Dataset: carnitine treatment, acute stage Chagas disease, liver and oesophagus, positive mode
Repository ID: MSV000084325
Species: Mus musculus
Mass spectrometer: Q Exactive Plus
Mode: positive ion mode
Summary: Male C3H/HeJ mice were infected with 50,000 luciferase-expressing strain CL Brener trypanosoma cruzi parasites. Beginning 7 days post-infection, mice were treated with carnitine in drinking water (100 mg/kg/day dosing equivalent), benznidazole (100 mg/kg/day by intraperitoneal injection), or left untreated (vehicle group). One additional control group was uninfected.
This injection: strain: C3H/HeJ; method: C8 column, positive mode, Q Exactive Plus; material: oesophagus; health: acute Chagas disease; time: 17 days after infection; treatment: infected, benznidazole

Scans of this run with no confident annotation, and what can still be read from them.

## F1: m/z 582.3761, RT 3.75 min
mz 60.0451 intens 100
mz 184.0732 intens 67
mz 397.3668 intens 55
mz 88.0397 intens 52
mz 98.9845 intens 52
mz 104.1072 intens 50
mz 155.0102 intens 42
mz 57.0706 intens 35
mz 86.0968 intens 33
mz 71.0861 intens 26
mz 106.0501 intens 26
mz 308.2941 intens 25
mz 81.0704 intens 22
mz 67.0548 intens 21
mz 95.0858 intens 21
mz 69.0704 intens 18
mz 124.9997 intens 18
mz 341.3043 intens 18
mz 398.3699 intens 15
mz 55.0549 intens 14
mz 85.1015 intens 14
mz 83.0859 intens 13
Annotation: Tentatively the lipid LPS 22:0 (C28H56NO9P, [M+H]+). Estimated probability 0.60.
Fragment ions: 397.3668 C25H49O3+; 341.3043 C21H41O3+; 308.2941 C20H38NO+; 184.0732 C5H15NO4P+; 155.0102 C3H8O5P+; 124.9997 C2H6O4P+; 106.0501 C3H8NO3+; 104.1072 C5H14NO+; 98.9845 H4O4P+; 95.0858 C7H11+; 88.0397 C3H6NO2+; 86.0968 C5H12N+; 85.1015 C6H13+; 83.0859 C6H11+; 81.0704 C6H9+; 71.0861 C5H11+; 69.0704 C5H9+; 67.0548 C5H7+; 60.0451 C2H6NO+; 57.0706 C4H9+; 55.0549 C4H7+

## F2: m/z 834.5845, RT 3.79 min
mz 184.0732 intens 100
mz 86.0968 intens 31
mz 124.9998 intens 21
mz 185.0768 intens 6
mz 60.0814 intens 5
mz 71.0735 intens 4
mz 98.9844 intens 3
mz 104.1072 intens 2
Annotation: Tentatively the lipid PC 36:2;O3 (C44H84NO11P, [M+H]+). Estimated probability 0.53.
Fragment ions: 184.0732 C5H15NO4P+; 124.9998 C2H6O4P+; 86.0968 C5H12N+; 60.0814 C3H10N+

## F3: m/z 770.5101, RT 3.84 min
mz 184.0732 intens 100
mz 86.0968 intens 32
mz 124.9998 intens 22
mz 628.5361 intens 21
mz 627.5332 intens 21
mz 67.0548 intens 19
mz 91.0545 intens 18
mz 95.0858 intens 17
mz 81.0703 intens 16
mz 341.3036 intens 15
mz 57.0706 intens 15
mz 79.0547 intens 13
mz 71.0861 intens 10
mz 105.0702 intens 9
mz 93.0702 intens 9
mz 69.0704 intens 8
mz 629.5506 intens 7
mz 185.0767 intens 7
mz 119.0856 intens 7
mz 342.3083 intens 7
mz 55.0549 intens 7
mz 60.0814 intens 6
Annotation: Ion formula probably C43H74NNaO7P+. This ion alone may not settle the call. Estimated probability 0.85.
Fragment ions: 119.0856 C9H11+; 105.0702 C8H9+; 95.0858 C7H11+; 93.0702 C7H9+; 91.0545 C7H7+; 86.0968 C5H12N+; 81.0703 C6H9+; 79.0547 C6H7+; 71.0861 C5H11+; 69.0704 C5H9+; 67.0548 C5H7+; 60.0814 C3H10N+; 57.0706 C4H9+; 55.0549 C4H7+
